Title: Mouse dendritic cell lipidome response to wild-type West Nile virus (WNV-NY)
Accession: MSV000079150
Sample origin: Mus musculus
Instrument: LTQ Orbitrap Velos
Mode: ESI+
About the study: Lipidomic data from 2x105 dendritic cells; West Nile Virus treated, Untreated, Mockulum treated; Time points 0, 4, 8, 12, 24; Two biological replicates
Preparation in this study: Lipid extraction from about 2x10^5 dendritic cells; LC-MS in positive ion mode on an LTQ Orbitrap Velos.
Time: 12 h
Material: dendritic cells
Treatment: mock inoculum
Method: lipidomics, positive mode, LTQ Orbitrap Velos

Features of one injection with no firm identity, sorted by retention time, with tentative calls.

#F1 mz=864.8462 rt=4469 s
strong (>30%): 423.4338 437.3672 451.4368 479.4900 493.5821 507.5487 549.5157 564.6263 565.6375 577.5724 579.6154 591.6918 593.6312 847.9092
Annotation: Ion formula probably C55H110NO5+. A better scan would help confirm this.

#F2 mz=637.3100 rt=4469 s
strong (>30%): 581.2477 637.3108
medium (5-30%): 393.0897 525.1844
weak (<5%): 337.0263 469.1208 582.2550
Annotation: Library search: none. Ranked ion formulas (unconfirmed): C29H49O15+ (100% of fragment height); C27H50NaO15+ (100% of fragment height). Precursor loses C4H8 to 581.2477.

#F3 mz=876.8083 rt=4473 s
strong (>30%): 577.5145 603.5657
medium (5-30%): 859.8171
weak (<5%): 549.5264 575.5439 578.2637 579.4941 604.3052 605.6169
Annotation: Ion formula probably C55H106NO6+.

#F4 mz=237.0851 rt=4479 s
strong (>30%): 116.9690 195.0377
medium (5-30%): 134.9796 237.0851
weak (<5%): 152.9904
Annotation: Probably not a sample metabolite as such: calcium adduct ion, CaC8H21O3S+. (p = 0.93)

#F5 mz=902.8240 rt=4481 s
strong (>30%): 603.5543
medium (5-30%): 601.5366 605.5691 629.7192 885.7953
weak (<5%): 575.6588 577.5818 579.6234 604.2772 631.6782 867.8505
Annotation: Ion formula probably C57H108NO6+.

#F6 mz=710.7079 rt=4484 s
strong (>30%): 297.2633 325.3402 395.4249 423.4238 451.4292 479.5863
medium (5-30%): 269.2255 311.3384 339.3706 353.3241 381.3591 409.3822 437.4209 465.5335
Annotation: Ion formula probably C45H92NO4+.

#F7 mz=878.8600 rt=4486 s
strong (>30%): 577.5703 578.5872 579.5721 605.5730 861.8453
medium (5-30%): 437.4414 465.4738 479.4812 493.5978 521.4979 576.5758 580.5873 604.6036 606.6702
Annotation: Ion formula probably C56H112NO5+.

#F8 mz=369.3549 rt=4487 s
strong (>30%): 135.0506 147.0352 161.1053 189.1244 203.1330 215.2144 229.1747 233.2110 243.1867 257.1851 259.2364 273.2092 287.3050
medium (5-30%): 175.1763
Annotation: Ion formula C27H45+; adduct and structure open. A better scan would help confirm this. Some main peaks are unassigned, so the spectrum may be mixed.
